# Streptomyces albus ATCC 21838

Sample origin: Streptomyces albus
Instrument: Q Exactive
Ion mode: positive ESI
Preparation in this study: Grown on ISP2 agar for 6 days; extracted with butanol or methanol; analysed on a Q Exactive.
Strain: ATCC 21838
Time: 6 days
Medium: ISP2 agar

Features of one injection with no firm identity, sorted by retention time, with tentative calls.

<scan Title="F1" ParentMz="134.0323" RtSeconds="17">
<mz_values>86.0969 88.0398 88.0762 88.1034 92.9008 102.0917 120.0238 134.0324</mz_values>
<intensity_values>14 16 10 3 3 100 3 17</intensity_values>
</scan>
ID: Small ions: 88.0398 C3H6NO2+. Formula: undetermined. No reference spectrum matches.

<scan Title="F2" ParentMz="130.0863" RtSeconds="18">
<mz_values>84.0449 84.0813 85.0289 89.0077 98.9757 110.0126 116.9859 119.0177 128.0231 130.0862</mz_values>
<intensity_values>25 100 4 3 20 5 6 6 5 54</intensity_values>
<annotation>"C4H6NO+ (C2H6O lost)" "C5H10N+ (CH2O2 lost)" "C4H5O2+ (C2H7N lost)" "" "" "" "" "" "" "C6H12NO2+ precursor"</annotation>
</scan>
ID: Likely formula C6H11NO2 ([M+H]+, ion C6H12NO2+). Confidence 0.83.
Ranked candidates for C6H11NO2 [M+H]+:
  cycloleucine, NC1(C(=O)O)CCCC1 (0.23)
  none of these (0.77)

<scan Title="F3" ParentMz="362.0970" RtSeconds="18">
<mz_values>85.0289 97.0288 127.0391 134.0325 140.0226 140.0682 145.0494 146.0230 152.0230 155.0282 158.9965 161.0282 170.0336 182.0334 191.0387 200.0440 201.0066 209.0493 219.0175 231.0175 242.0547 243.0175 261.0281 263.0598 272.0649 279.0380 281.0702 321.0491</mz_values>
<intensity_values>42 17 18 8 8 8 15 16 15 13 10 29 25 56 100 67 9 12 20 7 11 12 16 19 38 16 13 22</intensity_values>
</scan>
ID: Mass differences fit C6H10O5 to 200.0440, C6H12O6 to 182.0334. Small ions: 127.0391 C6H7O3+, 97.0288 C5H5O2+, 85.0289 C4H5O2+. Formula: undetermined. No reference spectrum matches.

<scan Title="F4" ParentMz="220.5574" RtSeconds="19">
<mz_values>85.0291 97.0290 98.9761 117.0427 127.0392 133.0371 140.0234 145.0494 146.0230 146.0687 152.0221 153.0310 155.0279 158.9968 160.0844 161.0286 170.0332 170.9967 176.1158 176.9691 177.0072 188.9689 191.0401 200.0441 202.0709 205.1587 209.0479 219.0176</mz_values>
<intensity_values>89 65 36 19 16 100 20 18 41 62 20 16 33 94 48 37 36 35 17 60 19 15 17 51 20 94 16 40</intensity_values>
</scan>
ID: Formula: undetermined. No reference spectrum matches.

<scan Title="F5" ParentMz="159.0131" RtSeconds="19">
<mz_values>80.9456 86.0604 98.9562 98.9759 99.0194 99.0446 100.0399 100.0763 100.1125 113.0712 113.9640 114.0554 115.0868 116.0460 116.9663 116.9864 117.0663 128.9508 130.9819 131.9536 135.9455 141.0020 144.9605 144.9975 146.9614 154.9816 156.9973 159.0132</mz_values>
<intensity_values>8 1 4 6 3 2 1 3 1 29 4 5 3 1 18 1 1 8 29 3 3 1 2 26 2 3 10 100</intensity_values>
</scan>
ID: Likely inorganic or metal-containing ion. Confidence 0.80.

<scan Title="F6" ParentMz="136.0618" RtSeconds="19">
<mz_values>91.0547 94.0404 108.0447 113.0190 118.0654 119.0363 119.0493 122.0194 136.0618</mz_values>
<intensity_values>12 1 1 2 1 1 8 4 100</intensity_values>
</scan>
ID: The ion is C5H6N5+.

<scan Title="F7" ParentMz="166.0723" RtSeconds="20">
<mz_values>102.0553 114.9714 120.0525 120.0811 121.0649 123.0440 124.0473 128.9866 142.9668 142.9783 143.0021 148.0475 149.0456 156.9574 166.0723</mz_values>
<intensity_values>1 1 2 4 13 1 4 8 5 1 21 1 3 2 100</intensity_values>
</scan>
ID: Ion formula probably C6H8N5O+. This spectrum alone may not be enough to confirm it.

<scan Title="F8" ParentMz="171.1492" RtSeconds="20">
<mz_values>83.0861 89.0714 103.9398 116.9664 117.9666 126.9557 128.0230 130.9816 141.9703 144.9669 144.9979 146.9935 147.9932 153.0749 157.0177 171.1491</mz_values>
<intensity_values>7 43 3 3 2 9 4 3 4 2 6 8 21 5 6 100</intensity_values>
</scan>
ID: Likely formula C9H18N2O ([M+H]+, ion C9H19N2O+).
